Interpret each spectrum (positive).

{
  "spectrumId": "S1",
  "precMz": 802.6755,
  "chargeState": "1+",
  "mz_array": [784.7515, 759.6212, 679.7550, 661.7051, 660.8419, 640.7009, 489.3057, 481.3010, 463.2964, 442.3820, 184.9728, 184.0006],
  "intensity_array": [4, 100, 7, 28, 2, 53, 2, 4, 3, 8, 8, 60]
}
Tentatively the lipid HexCer 40:0;O3 (C46H91NO9, [M+H]+). This scan alone may not settle the call. Retention time: 61.6 min.
Assigned peaks: 184.0006: C7H4O6+•

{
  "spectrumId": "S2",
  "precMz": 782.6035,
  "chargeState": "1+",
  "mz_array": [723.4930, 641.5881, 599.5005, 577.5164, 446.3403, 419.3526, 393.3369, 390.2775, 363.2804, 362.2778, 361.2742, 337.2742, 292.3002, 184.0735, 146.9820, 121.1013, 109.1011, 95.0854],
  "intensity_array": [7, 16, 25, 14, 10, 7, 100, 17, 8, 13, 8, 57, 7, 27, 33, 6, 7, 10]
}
Tentative composition C45H85NO7P+. Class: Glycerophospholipids. This scan alone may not settle the call. Retention time: 61.6 min.
Assigned peaks: 641.5881: C43H77O3+; 446.3403: C24H49NO4P+; 419.3526: C27H47O3+; 393.3369: C25H45O3+; 390.2775: C20H41NO4P+; 361.2742: C23H37O3+; 337.2742: C21H37O3+; 292.3002: C20H38N+; 184.0735: C5H15NO4P+; 121.1013: C9H13+; 109.1011: C8H13+; 95.0854: C7H11+

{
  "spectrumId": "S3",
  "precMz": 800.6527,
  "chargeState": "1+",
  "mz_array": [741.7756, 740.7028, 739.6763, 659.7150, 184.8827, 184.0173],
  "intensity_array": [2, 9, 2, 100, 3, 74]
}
Tentative composition C46H91NO7P+. This scan alone may not settle the call. Some main peaks are unassigned, so the spectrum may be mixed. Retention time: 61.7 min.

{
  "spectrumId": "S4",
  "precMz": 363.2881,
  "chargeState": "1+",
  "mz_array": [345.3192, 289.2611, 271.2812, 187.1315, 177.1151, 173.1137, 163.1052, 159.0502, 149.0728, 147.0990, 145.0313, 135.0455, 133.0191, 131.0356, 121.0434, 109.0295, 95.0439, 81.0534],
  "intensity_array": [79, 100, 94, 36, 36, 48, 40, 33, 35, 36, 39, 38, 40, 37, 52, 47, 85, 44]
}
Ion formula C23H39O3+; adduct and structure open. This scan alone may not settle the call. Some main peaks are unassigned, so the spectrum may be mixed. Retention time: 62.5 min.

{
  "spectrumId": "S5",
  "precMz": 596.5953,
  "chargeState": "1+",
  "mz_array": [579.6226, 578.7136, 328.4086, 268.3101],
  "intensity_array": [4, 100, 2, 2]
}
Ion formula C38H78NO3+; adduct and structure open. This scan alone may not settle the call. Some main peaks are unassigned, so the spectrum may be mixed. Retention time: 62.6 min.

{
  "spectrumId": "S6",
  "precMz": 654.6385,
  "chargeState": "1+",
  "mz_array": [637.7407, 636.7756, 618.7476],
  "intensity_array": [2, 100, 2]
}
Ion formula C41H84NO4+; adduct and structure open. This scan alone may not settle the call. Some main peaks are unassigned, so the spectrum may be mixed. Retention time: 62.7 min.

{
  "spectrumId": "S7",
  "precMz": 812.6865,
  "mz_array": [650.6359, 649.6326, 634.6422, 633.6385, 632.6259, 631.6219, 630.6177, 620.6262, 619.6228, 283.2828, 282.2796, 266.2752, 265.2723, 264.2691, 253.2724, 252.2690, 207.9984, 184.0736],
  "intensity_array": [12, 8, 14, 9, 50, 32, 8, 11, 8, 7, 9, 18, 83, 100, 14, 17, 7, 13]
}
Tentatively the lipid PC O-40:1 (C48H96NO7P, [M+H-H2O]+). This ion alone may not settle the call. Retention time: 62.9 min.
Assigned peaks: 630.6177: C42H80NO2+; 282.2796: C18H36NO+; 264.2691: C18H34N+; 252.2690: C17H34N+; 184.0736: C5H15NO4P+

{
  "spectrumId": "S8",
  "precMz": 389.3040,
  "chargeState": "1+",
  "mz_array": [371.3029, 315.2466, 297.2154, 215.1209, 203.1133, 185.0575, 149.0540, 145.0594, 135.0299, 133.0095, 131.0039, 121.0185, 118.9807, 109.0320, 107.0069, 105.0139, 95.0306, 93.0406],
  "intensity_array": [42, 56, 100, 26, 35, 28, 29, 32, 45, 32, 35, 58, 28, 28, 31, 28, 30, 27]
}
Ion formula C25H41O3+; adduct and structure open. This scan alone may not settle the call. Some main peaks are unassigned, so the spectrum may be mixed. Retention time: 63.2 min.

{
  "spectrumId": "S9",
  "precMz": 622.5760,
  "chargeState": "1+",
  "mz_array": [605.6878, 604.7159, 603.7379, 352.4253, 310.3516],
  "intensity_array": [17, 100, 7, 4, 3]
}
Likely inorganic or metal-containing ion. Retention time: 63.8 min.

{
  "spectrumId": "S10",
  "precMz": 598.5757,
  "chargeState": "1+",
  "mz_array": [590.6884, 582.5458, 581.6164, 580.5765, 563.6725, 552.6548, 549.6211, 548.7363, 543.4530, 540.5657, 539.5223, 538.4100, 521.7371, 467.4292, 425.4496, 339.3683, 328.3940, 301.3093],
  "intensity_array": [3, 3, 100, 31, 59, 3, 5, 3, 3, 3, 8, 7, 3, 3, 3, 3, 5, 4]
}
Tentative composition C37H76NO4+. Retention time: 64.1 min.

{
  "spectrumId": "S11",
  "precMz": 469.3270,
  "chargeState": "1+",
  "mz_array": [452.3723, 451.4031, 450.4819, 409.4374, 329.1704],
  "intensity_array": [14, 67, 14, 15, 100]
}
Tentative composition C28H46NaO4+. Retention time: 64.2 min.

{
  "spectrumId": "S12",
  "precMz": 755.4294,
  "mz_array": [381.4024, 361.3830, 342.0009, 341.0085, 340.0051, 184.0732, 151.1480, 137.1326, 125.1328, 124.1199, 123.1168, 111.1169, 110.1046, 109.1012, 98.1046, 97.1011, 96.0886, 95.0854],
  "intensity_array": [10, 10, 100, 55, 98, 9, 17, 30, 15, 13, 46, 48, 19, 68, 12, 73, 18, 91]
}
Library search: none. Candidate ion formulas, none certain: C38H63N2O13+ (score 0.14, explains 81%). Small ions: 151.1480 C11H19+, 137.1326 C10H17+, 125.1328 C9H17+, 123.1168 C9H15+, 111.1169 C8H15+, 109.1012 C8H13+, 97.1011 C7H13+, 95.0854 C7H11+. Retention time: 64.3 min.

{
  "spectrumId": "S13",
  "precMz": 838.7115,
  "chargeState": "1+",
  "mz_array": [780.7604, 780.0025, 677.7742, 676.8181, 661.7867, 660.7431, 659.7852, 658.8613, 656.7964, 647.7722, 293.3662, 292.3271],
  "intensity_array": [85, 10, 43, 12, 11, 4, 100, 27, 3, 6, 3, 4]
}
Ion formula C50H96NO8+; adduct and structure open. This scan alone may not settle the call. Some main peaks are unassigned, so the spectrum may be mixed. Retention time: 64.6 min.

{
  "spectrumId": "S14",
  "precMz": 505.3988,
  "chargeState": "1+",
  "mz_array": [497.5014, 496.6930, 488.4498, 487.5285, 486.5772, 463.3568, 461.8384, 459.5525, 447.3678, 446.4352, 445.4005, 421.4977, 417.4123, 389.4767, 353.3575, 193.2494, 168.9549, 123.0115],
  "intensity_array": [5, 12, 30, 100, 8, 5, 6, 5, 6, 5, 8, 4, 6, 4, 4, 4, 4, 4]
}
Tentative composition C30H53N2O4+. This scan alone may not settle the call. Retention time: 64.7 min.

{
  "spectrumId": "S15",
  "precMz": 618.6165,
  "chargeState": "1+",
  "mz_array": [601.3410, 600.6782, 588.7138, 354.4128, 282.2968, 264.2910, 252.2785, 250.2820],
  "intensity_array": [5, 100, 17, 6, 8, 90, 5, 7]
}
Ion formula C41H80NO2+; adduct and structure open. This scan alone may not settle the call. Some main peaks are unassigned, so the spectrum may be mixed. Retention time: 64.9 min.

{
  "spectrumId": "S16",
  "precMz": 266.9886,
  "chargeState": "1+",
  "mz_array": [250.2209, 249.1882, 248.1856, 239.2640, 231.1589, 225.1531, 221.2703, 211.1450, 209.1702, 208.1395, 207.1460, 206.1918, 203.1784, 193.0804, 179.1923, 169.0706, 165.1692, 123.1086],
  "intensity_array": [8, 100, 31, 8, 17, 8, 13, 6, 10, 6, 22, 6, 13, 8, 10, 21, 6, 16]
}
Likely inorganic or metal-containing ion. This scan alone may not settle the call. Retention time: 64.9 min.

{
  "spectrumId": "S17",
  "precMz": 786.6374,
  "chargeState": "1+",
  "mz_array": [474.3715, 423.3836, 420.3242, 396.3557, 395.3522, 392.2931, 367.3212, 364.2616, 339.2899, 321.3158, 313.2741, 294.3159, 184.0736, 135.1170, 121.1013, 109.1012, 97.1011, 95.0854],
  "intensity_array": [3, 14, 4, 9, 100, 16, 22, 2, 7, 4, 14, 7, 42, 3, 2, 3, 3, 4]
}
Tentatively the lipid PE O-40:2 (C45H88NO7P, [M+H]+). Retention time: 65.0 min.
Assigned peaks: 423.3836: C27H51O3+; 395.3522: C25H47O3+; 392.2931: C20H43NO4P+; 367.3212: C23H43O3+; 339.2899: C21H39O3+; 321.3158: C22H41O+; 313.2741: C19H37O3+; 294.3159: C20H40N+; 184.0736: C5H15NO4P+

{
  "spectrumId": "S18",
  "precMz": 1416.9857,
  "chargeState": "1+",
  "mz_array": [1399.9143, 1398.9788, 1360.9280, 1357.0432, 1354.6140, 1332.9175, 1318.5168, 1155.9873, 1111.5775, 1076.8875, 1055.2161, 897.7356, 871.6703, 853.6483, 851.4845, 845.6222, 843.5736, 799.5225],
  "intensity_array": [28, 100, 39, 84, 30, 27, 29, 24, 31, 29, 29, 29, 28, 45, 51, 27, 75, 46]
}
Tentative composition C77H144NO17P2+. Retention time: 65.1 min.

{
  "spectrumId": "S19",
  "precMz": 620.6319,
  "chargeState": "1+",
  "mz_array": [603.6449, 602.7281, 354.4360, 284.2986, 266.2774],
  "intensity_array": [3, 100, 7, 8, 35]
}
Ion formula C41H82NO2+; adduct and structure open. This scan alone may not settle the call. Some main peaks are unassigned, so the spectrum may be mixed. Retention time: 65.1 min.

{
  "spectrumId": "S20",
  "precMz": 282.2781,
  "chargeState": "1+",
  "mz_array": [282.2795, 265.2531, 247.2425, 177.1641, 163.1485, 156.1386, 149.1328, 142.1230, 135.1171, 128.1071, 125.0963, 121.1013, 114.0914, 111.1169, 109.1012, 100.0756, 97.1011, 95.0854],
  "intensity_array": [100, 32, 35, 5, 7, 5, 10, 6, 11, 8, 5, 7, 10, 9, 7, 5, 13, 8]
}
Tentatively the lipid FA 18:1 amide (C18H35NO, [M+H]+). Retention time: 65.2 min.
Assigned peaks: 282.2795: C18H36NO+ (precursor); 265.2531: C18H33O+ (NH3 lost); 247.2425: C18H31+ (H2O + NH3 lost); 156.1386: C9H18NO+; 149.1328: C11H17+; 142.1230: C8H16NO+; 135.1171: C10H15+; 128.1071: C7H14NO+; 125.0963: C8H13O+; 121.1013: C9H13+; 114.0914: C6H12NO+; 111.1169: C8H15+; 109.1012: C8H13+; 100.0756: C5H10NO+; 97.1011: C7H13+; 95.0854: C7H11+

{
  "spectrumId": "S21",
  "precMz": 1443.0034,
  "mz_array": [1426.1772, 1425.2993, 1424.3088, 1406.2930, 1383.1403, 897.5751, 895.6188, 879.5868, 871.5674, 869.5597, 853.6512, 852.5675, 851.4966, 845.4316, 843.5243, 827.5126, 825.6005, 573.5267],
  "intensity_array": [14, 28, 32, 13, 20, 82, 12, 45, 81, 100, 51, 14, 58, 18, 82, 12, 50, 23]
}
Tentative composition C79H146NO17P2+. Some main peaks are unassigned, so the spectrum may be mixed. Retention time: 65.3 min.

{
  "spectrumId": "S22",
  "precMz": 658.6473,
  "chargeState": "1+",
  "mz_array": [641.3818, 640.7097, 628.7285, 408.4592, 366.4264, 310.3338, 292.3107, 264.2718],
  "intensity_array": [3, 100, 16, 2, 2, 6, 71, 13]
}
Ion formula C44H84NO2+; adduct and structure open. This scan alone may not settle the call. Retention time: 65.6 min.

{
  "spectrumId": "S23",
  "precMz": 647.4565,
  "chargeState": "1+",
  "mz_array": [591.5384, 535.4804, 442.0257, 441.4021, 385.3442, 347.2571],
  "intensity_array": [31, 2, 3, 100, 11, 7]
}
Ion formula C42H64O3P+; adduct and structure open. This scan alone may not settle the call. Retention time: 65.7 min.

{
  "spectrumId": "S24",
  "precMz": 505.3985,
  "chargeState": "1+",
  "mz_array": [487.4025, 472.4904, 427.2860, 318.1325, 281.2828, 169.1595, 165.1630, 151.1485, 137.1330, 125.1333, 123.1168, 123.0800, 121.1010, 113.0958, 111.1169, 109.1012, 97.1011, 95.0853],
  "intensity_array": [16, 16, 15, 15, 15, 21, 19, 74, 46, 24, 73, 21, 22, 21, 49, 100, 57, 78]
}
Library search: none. Candidate ion formulas, none certain: C30H53N2O4+ (score 0.74, explains 71%). If right, neutral C30H52N2O4, [M+H]+. If C30H53N2O4+: fragment formulas: 169.1595 C11H21O+, 165.1630 C12H21+, 151.1485 C11H19+, 137.1330 C10H17+, 125.1333 C9H17+, 123.1168 C9H15+, 123.0800 C8H11O+, 121.1010 C9H13+, 113.0958 C7H13O+, 111.1169 C8H15+, 109.1012 C8H13+, 97.1011 C7H13+, 95.0853 C7H11+. Retention time: 65.8 min.

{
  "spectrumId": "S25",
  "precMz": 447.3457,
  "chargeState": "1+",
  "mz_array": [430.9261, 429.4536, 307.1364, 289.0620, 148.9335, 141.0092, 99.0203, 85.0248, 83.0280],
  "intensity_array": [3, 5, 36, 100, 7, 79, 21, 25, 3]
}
Tentative composition C28H47O4+. This scan alone may not settle the call. Some main peaks are unassigned, so the spectrum may be mixed. Retention time: 66.1 min.

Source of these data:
Organism: Homo sapiens
Acquired on: LTQ Orbitrap Velos
Treatment: MERS-CoV expressing RFP infection
Time: 24 hours
Material: Calu-3 2B4 cells
Method: lipidomics, positive mode
Dataset: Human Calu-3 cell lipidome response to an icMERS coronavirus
